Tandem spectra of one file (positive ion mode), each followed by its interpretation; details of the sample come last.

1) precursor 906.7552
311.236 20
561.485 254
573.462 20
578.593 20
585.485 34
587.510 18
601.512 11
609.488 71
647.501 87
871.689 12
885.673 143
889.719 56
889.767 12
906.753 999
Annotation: The ion is C58H100NO6+. This scan alone may not settle the call. It comes off at 596 s.

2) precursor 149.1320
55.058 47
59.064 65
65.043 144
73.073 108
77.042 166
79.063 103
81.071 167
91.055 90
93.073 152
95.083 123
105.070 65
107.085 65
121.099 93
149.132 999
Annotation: The ion is C11H17+. It comes off at 657 s.

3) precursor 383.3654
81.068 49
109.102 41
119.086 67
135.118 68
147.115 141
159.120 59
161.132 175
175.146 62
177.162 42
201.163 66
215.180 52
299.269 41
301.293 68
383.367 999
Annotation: The ion is C28H47+. This scan alone may not settle the call. It comes off at 640 s.

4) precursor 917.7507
575.378 61
603.540 45
604.528 43
616.536 55
617.561 53 C42H74NaO+
618.553 69
619.551 51
620.564 55
827.665 106
857.711 64
899.762 47
900.809 71
905.754 561
917.758 999 C58H102NaO6+ precursor
Annotation: Best ion formula, uncertain: C58H102NaO6+. It comes off at 631 s.

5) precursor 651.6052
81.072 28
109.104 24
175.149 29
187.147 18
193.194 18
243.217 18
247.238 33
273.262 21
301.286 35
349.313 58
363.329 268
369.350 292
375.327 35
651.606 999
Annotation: The ion is C45H79O2+. This scan alone may not settle the call. It comes off at 653 s.

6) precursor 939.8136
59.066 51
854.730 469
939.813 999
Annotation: Best ion formula, uncertain: C59H107N2O6+. Another ion of the same compound would help confirm this. It comes off at 619 s.

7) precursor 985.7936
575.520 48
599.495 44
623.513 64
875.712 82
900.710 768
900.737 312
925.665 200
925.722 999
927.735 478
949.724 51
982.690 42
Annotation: Best ion formula, uncertain: C63H105N2O6+. Another ion of the same compound would help confirm this. It comes off at 599 s.

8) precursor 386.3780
135.116 47 C10H15+
147.115 75
149.136 50
161.135 150
173.132 41 C13H17+
189.169 65
203.179 49 C15H23+
243.210 69 C18H27+
345.207 47
369.351 999 C27H45+ (NH3 lost)
386.376 109 C27H48N+ precursor
Annotation: The ion is C27H48N+. Class: Steroids and steroid derivatives. This scan alone may not settle the call. It comes off at 643 s.

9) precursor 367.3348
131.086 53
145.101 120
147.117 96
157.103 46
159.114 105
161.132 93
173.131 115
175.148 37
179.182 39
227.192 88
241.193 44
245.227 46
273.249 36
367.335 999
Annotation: The ion is C27H43+. It comes off at 632 s.

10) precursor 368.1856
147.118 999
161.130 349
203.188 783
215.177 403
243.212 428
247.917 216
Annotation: Best ion formula, uncertain: C22H26NO4+. This scan alone may not settle the call. Some main peaks are unassigned, so the spectrum may be mixed. It comes off at 658 s.

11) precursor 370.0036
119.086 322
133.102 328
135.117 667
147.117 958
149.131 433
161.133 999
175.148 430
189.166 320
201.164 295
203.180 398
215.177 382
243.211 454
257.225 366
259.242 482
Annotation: Low-mass fragments fit 161.133 C12H17+, 147.117 C11H15+, 135.117 C10H15+. It comes off at 658 s.

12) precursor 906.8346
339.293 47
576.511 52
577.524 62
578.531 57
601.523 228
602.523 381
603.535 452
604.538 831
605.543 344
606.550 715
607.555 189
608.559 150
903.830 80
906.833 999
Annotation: Best ion formula, uncertain: C57H110NO6+. What was isolated is the M+2 isotope of that ion. It comes off at 641 s.

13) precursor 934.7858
575.500 84
587.503 83 C38H67O4+
589.512 110
606.617 30 C40H80NO2+
613.519 57 C40H69O4+
635.511 38 C38H69NO6+•
637.520 34 C42H69O4+
649.525 54
851.705 48 C54H93NO6+•
852.704 223 C58H92O4+•
852.736 105 C59H96O3+•
916.856 34
917.766 31
934.787 999 C60H104NO6+ precursor
Annotation: Best ion formula, uncertain: C60H104NO6+. Class: Glycerolipids. It comes off at 609 s.

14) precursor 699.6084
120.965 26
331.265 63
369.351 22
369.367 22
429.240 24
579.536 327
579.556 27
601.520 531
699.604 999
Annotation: Likely inorganic or metal-containing ion. It comes off at 664 s.

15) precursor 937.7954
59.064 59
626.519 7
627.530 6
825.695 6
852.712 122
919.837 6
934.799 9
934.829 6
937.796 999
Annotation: Best ion formula, uncertain: C59H110KO5+. Another ion of the same compound would help confirm this. It comes off at 606 s.

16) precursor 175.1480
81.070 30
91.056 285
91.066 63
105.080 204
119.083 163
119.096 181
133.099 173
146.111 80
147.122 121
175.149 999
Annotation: The ion is C13H19+. This scan alone may not settle the call. It comes off at 643 s.

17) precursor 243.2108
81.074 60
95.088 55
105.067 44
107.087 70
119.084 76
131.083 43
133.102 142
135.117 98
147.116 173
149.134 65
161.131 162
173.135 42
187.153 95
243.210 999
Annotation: Best ion formula, uncertain: C18H27+. This scan alone may not settle the call. It comes off at 657 s.

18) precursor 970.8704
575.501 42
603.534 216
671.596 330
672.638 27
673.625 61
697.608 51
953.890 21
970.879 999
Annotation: Best ion formula, uncertain: C62H114NO6+. It comes off at 675 s.

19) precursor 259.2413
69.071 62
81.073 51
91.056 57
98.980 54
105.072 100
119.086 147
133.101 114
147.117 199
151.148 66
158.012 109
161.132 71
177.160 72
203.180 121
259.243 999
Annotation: Best ion formula, uncertain: C19H31+. It comes off at 655 s.

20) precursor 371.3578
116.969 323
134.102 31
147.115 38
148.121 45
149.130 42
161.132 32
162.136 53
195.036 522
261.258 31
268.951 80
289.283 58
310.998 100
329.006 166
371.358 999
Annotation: Low-mass fragments fit 161.132 C12H17+. It comes off at 635 s.

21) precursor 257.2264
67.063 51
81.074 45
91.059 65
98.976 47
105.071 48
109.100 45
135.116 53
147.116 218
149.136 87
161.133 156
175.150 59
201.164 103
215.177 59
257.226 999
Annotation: The ion is C19H29+. This scan alone may not settle the call. It comes off at 643 s.

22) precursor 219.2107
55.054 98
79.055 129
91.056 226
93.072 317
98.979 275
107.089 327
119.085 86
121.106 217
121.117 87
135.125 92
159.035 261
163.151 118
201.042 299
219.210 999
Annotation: Best ion formula, uncertain: C16H27+. This spectrum alone may not be enough to confirm it. Some main peaks are unassigned, so the spectrum may be mixed. It comes off at 643 s.

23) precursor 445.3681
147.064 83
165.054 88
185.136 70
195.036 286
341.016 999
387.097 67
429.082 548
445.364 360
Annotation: Best ion formula, uncertain: C29H49O3+. This scan alone may not settle the call. Some main peaks are unassigned, so the spectrum may be mixed. It comes off at 607 s.

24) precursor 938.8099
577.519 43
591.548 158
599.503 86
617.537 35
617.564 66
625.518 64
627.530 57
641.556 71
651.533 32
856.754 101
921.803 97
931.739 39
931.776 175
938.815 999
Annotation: Best ion formula, uncertain: C60H106NO6+. What was isolated is the M+2 isotope of that ion. It comes off at 634 s.

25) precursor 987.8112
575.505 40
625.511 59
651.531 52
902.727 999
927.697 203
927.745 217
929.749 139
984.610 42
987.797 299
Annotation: Best ion formula, uncertain: C63H107N2O6+. Another ion of the same compound would help confirm this. It comes off at 609 s.

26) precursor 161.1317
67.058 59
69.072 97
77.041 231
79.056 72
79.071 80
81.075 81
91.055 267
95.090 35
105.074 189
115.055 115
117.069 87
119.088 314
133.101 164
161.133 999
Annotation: The ion is C12H17+. This scan alone may not settle the call. It comes off at 642 s.

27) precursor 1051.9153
184.073 124 C5H15NO4P+
195.035 9
196.040 7
661.481 6
683.510 9 C38H72N2O6P+
736.575 9
795.670 14
795.707 9
875.718 10
991.627 8
1007.701 8
1033.948 12
1051.913 999 C63H124N2O7P+ precursor
Annotation: Best ion formula, uncertain: C63H124N2O7P+. It comes off at 602 s.

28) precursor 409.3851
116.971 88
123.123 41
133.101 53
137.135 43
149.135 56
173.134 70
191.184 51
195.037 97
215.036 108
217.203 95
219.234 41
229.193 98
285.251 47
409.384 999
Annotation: Low-mass fragments fit 133.101 C10H13+. It comes off at 595 s.

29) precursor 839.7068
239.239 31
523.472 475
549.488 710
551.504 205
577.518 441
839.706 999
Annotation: Best ion formula, uncertain: C52H96NaO6+. It comes off at 618 s.

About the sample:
Study organism: Homo sapiens/Rattus norvegicus
This injection: method: QTOF positive mode
Dataset: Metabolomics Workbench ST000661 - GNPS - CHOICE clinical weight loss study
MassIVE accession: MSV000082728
